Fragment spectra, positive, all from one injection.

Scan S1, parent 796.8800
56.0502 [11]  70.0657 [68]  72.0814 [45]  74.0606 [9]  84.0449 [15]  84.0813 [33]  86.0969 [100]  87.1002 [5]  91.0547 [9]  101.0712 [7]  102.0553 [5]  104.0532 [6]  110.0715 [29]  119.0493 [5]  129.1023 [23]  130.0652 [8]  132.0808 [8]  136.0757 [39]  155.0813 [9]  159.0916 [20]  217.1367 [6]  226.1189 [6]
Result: By mass alone: 110.0715 C5H8N3+, 102.0553 C4H8NO2+, 101.0712 C4H9N2O+, 91.0547 C7H7+, 86.0969 C5H12N+, 84.0813 C5H10N+, 84.0449 C4H6NO+, 74.0606 C3H8NO+, 72.0814 C4H10N+, 70.0657 C4H8N+, 56.0502 C3H6N+. Often a marker: 110.0715 (histidine immonium), 86.0969 (leucine or isoleucine immonium), 84.0813 (lysine or pipecolate immonium); isomers are possible. tR 495 s.

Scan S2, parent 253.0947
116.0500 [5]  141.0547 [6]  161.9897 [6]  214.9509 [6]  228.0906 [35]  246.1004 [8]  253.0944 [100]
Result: By mass alone: 116.0500 C8H6N+. tR 496 s.

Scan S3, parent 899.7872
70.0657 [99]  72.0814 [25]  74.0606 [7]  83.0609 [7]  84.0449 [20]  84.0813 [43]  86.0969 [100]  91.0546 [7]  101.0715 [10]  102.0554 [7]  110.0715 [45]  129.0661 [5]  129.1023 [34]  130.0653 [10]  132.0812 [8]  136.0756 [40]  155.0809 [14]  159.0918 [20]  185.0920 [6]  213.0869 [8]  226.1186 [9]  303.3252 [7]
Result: By mass alone: 129.0661 C5H9N2O2+, 110.0715 C5H8N3+, 102.0554 C4H8NO2+, 101.0715 C4H9N2O+, 91.0546 C7H7+, 86.0969 C5H12N+, 84.0813 C5H10N+, 84.0449 C4H6NO+, 83.0609 C4H7N2+, 74.0606 C3H8NO+, 72.0814 C4H10N+, 70.0657 C4H8N+. Often a marker: 110.0715 (histidine immonium), 86.0969 (leucine or isoleucine immonium), 84.0813 (lysine or pipecolate immonium); isomers are possible. tR 520 s.

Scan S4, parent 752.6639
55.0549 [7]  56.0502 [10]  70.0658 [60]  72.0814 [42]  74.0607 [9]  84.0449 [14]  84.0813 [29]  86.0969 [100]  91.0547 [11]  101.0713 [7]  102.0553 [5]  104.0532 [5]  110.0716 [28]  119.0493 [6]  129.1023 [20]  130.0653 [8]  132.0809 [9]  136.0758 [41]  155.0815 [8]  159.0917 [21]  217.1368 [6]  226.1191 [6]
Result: By mass alone: 110.0716 C5H8N3+, 102.0553 C4H8NO2+, 101.0713 C4H9N2O+, 91.0547 C7H7+, 86.0969 C5H12N+, 84.0813 C5H10N+, 84.0449 C4H6NO+, 74.0607 C3H8NO+, 72.0814 C4H10N+, 70.0658 C4H8N+, 56.0502 C3H6N+, 55.0549 C4H7+. Often a marker: 110.0716 (histidine immonium), 86.0969 (leucine or isoleucine immonium), 84.0813 (lysine or pipecolate immonium); isomers are possible. tR 527 s.

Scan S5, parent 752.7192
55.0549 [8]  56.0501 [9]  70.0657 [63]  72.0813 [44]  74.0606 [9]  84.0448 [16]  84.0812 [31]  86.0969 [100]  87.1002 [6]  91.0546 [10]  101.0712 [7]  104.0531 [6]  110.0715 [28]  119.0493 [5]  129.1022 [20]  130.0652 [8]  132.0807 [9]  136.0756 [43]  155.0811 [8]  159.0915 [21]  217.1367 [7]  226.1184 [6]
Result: By mass alone: 110.0715 C5H8N3+, 101.0712 C4H9N2O+, 91.0546 C7H7+, 86.0969 C5H12N+, 84.0812 C5H10N+, 84.0448 C4H6NO+, 74.0606 C3H8NO+, 72.0813 C4H10N+, 70.0657 C4H8N+, 56.0501 C3H6N+, 55.0549 C4H7+. Often a marker: 110.0715 (histidine immonium), 86.0969 (leucine or isoleucine immonium), 84.0812 (lysine or pipecolate immonium); isomers are possible. tR 544 s.

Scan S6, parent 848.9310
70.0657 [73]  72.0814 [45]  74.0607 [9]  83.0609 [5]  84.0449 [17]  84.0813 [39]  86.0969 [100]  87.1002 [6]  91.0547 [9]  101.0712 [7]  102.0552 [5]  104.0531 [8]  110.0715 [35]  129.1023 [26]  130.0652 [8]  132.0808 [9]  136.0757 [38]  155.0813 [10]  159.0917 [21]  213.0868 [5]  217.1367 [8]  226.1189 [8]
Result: By mass alone: 110.0715 C5H8N3+, 102.0552 C4H8NO2+, 101.0712 C4H9N2O+, 91.0547 C7H7+, 86.0969 C5H12N+, 84.0813 C5H10N+, 84.0449 C4H6NO+, 74.0607 C3H8NO+, 72.0814 C4H10N+, 70.0657 C4H8N+. Often a marker: 110.0715 (histidine immonium), 86.0969 (leucine or isoleucine immonium), 84.0813 (lysine or pipecolate immonium); isomers are possible. tR 556 s.

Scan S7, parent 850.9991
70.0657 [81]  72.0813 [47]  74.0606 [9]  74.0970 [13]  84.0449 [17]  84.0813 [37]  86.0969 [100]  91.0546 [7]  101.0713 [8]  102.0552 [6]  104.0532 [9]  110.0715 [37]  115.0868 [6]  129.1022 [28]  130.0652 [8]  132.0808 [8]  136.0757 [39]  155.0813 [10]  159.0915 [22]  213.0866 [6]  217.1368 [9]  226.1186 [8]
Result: By mass alone: 115.0868 C5H11N2O+, 110.0715 C5H8N3+, 102.0552 C4H8NO2+, 101.0713 C4H9N2O+, 91.0546 C7H7+, 86.0969 C5H12N+, 84.0813 C5H10N+, 84.0449 C4H6NO+, 74.0970 C4H12N+, 74.0606 C3H8NO+, 72.0813 C4H10N+, 70.0657 C4H8N+. Often a marker: 110.0715 (histidine immonium), 86.0969 (leucine or isoleucine immonium), 84.0813 (lysine or pipecolate immonium); isomers are possible. tR 560 s.

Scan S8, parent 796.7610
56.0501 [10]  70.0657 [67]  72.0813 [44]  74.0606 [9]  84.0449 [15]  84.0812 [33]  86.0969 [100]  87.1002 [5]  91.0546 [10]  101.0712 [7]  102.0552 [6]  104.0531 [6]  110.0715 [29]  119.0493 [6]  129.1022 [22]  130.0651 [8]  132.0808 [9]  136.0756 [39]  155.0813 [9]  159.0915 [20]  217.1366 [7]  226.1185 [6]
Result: By mass alone: 110.0715 C5H8N3+, 102.0552 C4H8NO2+, 101.0712 C4H9N2O+, 91.0546 C7H7+, 86.0969 C5H12N+, 84.0812 C5H10N+, 84.0449 C4H6NO+, 74.0606 C3H8NO+, 72.0813 C4H10N+, 70.0657 C4H8N+, 56.0501 C3H6N+. Often a marker: 110.0715 (histidine immonium), 86.0969 (leucine or isoleucine immonium), 84.0812 (lysine or pipecolate immonium); isomers are possible. tR 574 s.

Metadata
Acquired on: Q Exactive HF
Run type: blank
Dataset: Native metabolomics with CutA (E.coli) and cell extracts
